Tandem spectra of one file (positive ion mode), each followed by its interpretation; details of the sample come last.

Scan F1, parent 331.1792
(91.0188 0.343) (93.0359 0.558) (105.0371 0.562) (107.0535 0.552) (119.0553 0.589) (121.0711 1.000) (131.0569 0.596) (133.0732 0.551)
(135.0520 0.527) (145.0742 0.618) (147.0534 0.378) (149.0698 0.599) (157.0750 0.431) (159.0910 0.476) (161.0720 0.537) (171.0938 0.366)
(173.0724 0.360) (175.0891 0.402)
No formula scored well. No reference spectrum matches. RT = 3.5 min

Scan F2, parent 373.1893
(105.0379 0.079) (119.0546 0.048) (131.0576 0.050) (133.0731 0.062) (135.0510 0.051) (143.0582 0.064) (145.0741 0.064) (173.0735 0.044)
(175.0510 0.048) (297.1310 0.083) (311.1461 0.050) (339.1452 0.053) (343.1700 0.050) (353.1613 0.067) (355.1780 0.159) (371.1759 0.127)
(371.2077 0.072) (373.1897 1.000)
Neutral losses: H2O to 355.1780. No formula scored well. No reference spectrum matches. RT = 3.5 min

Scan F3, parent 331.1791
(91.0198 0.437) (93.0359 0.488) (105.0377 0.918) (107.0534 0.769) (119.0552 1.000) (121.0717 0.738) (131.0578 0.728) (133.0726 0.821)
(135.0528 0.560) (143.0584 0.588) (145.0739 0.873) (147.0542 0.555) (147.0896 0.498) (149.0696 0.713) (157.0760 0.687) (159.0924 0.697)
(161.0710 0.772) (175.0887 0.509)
Fragments with one fitting formula: 157.0760 C10H9N2+. No formula scored well. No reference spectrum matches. RT = 3.5 min

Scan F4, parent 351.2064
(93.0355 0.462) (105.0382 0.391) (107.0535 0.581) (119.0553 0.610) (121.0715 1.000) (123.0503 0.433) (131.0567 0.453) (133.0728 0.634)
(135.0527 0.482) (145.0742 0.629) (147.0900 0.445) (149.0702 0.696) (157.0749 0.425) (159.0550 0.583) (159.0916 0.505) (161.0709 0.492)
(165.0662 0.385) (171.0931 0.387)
No formula scored well. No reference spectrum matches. RT = 3.5 min

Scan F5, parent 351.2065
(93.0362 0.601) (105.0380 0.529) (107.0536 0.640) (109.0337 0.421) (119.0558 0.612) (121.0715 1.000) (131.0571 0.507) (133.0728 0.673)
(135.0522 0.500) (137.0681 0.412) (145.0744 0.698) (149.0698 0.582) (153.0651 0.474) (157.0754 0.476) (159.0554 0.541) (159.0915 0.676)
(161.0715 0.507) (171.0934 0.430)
No formula scored well. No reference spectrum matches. RT = 3.6 min

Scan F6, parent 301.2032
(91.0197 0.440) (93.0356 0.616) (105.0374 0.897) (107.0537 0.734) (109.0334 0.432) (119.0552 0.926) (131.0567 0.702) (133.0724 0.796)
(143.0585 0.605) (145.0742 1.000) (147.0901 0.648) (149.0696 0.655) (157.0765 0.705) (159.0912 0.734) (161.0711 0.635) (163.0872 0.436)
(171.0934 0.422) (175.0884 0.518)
Fragments with one fitting formula: 157.0765 C10H9N2+. No formula scored well. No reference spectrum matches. RT = 3.6 min

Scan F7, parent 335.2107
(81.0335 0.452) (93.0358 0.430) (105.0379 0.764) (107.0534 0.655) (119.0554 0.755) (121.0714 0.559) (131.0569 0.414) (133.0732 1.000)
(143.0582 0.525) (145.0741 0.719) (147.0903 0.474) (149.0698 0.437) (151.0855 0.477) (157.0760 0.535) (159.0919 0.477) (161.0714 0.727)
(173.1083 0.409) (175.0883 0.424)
Fragments with one fitting formula: 157.0760 C10H9N2+, 81.0335 C5H5O+. No formula scored well. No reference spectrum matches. RT = 3.6 min

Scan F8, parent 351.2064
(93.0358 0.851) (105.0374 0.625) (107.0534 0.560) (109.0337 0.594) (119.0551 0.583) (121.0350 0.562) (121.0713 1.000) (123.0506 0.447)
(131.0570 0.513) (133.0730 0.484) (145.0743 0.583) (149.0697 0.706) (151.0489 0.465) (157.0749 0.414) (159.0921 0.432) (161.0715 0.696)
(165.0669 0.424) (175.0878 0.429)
No formula scored well. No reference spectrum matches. RT = 3.6 min

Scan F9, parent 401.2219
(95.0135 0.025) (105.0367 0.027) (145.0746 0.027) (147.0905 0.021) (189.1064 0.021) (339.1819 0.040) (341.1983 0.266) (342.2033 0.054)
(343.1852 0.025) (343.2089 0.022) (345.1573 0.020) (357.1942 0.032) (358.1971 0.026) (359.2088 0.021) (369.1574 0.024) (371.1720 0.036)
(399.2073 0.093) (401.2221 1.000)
No formula scored well. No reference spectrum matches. RT = 3.6 min

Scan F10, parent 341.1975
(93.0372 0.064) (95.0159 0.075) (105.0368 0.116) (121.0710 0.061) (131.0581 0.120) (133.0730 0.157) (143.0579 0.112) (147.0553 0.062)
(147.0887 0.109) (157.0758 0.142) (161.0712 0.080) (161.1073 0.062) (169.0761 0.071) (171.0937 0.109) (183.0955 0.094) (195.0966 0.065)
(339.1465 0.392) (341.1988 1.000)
Fragments with one fitting formula: 161.1073 C10H13N2+, 157.0758 C10H9N2+. No formula scored well. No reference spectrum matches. RT = 3.7 min

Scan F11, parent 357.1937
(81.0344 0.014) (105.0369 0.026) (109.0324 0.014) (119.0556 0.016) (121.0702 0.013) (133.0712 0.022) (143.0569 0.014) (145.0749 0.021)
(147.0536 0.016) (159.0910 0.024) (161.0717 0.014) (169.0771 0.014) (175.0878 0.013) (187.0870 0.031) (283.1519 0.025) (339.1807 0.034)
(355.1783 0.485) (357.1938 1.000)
Ranked ion formulas (unconfirmed): C17H30N2O4P+ (score 0.40, explains 38%). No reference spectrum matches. RT = 3.7 min

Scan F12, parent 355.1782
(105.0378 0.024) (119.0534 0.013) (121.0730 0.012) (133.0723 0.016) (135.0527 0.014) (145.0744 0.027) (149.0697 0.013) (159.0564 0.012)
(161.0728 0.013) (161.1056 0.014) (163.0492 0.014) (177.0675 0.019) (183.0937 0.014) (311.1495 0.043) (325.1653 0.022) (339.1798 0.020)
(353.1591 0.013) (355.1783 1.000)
No formula scored well. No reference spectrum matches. RT = 3.7 min

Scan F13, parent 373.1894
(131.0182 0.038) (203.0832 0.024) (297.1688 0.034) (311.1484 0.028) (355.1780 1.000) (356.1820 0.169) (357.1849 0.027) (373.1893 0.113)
Neutral losses: H2O to 355.1780. Ranked ion formulas (unconfirmed): C22H26N2NaO2+ (score 0.22, explains 55%). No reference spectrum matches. RT = 3.7 min

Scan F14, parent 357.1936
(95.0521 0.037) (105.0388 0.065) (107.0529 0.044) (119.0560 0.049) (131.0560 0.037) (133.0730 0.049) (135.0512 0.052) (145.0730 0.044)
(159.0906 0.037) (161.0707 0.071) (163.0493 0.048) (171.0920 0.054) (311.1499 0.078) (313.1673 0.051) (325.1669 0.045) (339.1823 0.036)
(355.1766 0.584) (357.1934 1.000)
Neutral losses: C2H6O to 311.1499. Fragments with one fitting formula: 171.0920 C11H11N2+. Ranked ion formulas (unconfirmed): C19H25N4O3+ (score 0.48, explains 74%). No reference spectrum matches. RT = 3.8 min

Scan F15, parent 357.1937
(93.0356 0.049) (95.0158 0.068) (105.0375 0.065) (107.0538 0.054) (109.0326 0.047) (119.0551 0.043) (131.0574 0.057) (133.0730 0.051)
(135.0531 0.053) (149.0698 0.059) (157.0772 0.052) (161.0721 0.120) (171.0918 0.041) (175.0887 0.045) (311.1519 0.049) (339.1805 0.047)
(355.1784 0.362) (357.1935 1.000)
Neutral losses: C2H6O to 311.1519. Ranked ion formulas (unconfirmed): C17H30N2O4P+ (score 0.73, explains 59%). If right, neutral C17H29N2O4P, [M+H]+. Under C17H30N2O4P+: peaks explained: 311.1519 C15H24N2O3P+, 171.0918 C11H11N2+. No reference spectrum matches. RT = 3.8 min

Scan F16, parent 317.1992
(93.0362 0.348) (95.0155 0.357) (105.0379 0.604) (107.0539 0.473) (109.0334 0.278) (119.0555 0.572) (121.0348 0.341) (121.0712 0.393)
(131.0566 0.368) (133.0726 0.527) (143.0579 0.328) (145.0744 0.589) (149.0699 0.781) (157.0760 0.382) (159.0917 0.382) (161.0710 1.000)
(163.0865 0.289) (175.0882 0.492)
Fragments with one fitting formula: 157.0760 C10H9N2+. No formula scored well. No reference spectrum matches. RT = 3.8 min

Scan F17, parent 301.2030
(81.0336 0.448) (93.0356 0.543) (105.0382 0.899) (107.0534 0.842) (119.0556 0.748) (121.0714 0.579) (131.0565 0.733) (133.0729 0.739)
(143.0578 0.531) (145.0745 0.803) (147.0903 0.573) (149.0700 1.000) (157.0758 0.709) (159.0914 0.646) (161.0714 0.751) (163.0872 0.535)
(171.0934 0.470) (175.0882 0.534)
Fragments with one fitting formula: 157.0758 C10H9N2+, 81.0336 C5H5O+. No formula scored well. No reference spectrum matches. RT = 3.8 min

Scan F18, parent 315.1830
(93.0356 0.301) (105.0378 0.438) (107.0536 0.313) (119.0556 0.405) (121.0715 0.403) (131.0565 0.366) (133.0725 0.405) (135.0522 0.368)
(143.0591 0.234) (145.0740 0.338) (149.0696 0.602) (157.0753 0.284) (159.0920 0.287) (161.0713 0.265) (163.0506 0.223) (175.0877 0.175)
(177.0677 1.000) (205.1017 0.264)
No formula scored well. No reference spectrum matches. RT = 3.9 min

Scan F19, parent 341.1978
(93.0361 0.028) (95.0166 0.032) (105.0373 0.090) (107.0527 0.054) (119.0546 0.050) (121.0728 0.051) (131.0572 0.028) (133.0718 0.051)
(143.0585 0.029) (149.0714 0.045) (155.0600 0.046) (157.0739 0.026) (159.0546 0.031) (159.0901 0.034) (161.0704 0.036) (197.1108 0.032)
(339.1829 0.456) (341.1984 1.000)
No formula scored well. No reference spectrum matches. RT = 4.0 min

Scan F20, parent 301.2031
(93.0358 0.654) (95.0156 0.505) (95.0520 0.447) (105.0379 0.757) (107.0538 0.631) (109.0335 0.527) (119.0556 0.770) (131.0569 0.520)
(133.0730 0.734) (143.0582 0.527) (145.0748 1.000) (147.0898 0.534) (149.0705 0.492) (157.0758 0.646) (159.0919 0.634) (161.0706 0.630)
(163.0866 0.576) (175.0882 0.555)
Fragments with one fitting formula: 157.0758 C10H9N2+. No formula scored well. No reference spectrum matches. RT = 4.0 min

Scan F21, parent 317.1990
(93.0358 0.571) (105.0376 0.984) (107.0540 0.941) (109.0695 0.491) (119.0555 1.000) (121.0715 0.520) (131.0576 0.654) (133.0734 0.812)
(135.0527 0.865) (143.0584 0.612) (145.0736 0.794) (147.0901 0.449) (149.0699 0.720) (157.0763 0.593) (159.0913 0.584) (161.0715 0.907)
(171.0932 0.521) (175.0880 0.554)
Fragments with one fitting formula: 157.0763 C10H9N2+. No formula scored well. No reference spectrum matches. RT = 4.0 min

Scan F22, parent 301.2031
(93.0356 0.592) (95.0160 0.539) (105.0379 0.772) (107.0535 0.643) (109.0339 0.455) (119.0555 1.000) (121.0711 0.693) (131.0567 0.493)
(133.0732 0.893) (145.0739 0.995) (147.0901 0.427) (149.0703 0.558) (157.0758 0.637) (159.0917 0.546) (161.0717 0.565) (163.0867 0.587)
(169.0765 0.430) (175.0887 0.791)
Fragments with one fitting formula: 169.0765 C11H9N2+, 157.0758 C10H9N2+. No formula scored well. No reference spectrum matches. RT = 4.0 min

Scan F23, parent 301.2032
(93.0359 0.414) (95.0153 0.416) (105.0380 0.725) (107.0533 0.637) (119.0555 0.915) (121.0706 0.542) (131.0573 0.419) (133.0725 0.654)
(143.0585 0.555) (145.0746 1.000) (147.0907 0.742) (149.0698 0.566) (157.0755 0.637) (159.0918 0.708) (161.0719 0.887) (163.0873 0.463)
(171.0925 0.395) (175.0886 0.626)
Fragments with one fitting formula: 157.0755 C10H9N2+. No formula scored well. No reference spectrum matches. RT = 4.0 min

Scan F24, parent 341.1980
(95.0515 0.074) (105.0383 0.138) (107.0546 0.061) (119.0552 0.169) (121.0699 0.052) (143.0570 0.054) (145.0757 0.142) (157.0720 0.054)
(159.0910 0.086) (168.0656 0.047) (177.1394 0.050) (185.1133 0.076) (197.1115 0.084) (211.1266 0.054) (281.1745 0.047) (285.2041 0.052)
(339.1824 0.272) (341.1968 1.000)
Fragments with one fitting formula: 145.0757 C9H9N2+. No formula scored well. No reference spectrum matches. RT = 4.0 min

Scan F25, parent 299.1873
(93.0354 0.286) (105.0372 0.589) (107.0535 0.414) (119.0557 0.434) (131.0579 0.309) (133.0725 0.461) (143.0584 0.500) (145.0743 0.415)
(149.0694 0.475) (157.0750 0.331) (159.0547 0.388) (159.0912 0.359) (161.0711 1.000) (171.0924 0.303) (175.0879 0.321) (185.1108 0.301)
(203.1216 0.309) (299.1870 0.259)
No formula scored well. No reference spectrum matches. RT = 4.1 min

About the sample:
Source: Sarcophyton glaucum
Acquired on: maXis
Sample metadata: strain: S. glaucum clade D; setting: Neco Channel; material: soft coral crude extract; latitude and longitude as deposited: 7.21 N, 134.38 E; extract: dichloromethane-methanol (1:1); method: C18 reverse phase, ESI positive, maXis
Title: Sarcophyton coral samples from Palau
Tags: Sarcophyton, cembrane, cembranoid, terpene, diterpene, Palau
